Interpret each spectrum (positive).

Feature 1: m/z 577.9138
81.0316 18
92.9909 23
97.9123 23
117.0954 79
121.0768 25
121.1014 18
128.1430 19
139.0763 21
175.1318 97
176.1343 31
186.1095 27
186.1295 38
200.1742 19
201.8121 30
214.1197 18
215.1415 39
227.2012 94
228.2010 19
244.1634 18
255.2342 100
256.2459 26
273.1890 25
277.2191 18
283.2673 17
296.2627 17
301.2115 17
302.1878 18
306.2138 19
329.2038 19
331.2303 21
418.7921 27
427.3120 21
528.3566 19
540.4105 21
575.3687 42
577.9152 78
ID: Fragments with one fitting formula: 128.1430 C8H18N+, 121.1014 C9H13+. Retention 9.1 min.

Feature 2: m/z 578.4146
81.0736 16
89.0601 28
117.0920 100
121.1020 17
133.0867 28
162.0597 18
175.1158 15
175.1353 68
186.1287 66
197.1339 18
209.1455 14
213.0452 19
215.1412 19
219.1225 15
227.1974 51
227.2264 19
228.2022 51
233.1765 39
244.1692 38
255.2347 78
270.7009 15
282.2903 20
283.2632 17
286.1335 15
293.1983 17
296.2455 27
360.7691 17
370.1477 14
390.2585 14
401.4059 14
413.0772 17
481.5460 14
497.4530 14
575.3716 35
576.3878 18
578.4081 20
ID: Fragments with one fitting formula: 89.0601 C4H9O2+. Possible markers: 89.0601 (polyethylene glycol unit). Retention 9.1 min.

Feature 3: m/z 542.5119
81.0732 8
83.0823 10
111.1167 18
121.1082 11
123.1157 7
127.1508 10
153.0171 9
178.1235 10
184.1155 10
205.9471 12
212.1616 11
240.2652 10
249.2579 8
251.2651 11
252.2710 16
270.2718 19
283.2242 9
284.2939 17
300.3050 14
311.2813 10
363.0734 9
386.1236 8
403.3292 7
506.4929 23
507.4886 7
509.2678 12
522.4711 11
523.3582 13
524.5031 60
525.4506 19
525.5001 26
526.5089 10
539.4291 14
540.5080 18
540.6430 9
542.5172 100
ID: Likely formula C33H67NO4 ([M+H]+, ion C33H68NO4+). Retention 9.2 min.

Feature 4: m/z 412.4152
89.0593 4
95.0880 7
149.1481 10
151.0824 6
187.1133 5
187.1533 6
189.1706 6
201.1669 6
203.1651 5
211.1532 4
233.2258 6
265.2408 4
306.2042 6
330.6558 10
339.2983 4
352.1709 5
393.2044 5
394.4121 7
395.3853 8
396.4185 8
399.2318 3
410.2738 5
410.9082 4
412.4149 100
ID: Ion formula probably C26H54NO2+. Retention 9.2 min.

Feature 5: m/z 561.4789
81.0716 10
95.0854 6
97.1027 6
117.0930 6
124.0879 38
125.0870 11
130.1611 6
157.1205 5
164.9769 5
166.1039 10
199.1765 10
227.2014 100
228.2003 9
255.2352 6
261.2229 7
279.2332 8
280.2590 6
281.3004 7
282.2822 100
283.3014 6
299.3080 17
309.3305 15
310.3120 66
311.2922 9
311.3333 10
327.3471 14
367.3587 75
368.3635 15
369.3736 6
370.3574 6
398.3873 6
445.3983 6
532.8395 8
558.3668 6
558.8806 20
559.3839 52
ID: Fragments with one fitting formula: 95.0854 C7H11+. Retention 9.2 min.

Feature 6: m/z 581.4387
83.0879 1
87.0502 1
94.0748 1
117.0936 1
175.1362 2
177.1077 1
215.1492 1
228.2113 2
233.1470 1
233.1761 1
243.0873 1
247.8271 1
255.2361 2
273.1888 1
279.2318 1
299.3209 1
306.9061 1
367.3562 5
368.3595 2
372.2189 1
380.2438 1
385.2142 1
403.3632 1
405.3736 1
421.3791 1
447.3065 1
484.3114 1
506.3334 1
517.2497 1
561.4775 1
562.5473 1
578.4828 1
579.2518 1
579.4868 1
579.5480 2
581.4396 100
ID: Ion formula probably C32H62NaO7+. A better scan would help confirm this. Retention 9.2 min.

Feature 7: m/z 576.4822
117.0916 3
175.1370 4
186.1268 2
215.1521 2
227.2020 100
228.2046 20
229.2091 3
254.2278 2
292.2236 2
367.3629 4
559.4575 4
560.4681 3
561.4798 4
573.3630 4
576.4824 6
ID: Ion formula probably C32H66NO7+. Another ion of the same compound would help confirm this. Retention 9.2 min.

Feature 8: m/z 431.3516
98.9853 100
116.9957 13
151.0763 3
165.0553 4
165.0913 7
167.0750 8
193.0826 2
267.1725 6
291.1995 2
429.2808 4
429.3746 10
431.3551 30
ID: Ion formula probably C28H47O3+. A better scan would help confirm this. Some main peaks are unassigned, so the spectrum may be mixed. Retention 9.2 min.

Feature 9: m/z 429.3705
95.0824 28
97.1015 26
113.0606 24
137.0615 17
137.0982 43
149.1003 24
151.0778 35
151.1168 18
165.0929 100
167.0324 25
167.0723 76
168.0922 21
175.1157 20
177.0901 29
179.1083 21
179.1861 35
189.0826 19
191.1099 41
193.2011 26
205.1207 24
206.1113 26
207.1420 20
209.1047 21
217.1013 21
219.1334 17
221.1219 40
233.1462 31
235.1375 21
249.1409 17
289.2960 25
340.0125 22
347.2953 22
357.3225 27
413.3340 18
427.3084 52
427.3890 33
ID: Fragments with one fitting formula: 97.1015 C7H13+. Retention 9.3 min.

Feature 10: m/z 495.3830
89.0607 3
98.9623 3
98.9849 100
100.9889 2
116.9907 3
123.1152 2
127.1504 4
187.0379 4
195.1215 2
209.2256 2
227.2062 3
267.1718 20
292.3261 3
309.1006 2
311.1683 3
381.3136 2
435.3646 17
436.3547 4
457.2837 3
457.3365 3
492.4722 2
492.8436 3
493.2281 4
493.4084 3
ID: Formula candidates: C26H56O6P+ 0.13. Retention 9.3 min.

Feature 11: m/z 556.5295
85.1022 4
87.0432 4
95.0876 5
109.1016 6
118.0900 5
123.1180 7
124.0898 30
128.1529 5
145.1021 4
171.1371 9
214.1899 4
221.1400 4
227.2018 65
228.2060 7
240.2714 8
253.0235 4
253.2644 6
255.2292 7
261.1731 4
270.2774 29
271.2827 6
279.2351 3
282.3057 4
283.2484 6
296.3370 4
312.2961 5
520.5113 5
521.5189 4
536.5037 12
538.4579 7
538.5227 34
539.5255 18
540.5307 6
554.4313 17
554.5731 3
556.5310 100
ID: The ion is C34H70NO4+. A better scan would help confirm this. Retention 9.3 min.

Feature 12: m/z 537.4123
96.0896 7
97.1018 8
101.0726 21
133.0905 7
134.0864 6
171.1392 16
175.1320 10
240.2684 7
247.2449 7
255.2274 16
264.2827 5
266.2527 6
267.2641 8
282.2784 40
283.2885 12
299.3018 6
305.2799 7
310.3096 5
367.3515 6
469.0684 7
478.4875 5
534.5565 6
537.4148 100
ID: Ion formula probably C30H58NaO6+. Another ion of the same compound would help confirm this. Retention 9.3 min.

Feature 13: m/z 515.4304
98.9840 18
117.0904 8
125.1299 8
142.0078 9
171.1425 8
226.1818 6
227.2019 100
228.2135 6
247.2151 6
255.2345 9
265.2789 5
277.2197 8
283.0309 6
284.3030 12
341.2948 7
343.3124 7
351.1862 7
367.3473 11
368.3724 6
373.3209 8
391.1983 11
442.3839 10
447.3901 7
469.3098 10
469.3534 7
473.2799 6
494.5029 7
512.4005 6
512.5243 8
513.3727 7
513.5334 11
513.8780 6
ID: Ion formula probably C30H59O6+. Retention 9.3 min.

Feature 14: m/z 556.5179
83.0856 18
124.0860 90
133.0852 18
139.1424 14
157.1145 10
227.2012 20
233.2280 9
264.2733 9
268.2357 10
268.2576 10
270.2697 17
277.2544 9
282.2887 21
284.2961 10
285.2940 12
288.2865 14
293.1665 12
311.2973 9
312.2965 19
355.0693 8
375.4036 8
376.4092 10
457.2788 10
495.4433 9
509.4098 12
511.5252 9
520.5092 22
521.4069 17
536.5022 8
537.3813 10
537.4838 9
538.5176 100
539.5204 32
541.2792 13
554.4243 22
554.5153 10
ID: Fragments with one fitting formula: 124.0860 C6H10N3+, 83.0856 C6H11+. Retention 9.3 min.

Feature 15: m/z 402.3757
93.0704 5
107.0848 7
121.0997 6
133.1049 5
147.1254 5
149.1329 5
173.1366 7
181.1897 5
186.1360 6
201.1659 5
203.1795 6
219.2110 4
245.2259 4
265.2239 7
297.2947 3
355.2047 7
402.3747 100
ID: Ion formula probably C27H48NO+. A better scan would help confirm this. Retention 9.4 min.

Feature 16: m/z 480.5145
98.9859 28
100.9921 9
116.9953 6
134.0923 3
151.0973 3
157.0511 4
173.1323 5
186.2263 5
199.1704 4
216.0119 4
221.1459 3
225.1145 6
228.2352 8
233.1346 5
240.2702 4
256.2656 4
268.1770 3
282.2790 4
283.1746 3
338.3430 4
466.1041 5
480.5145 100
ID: Ion formula probably C32H66NO+. A better scan would help confirm this. Retention 9.4 min.

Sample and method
Sample origin: Homo sapiens
Mass spectrometer: maXis
Study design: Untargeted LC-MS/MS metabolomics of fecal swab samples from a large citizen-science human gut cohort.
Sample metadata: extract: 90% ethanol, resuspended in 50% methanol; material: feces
Project: AmericanGut3K dataset
Tags: Fecal
Repository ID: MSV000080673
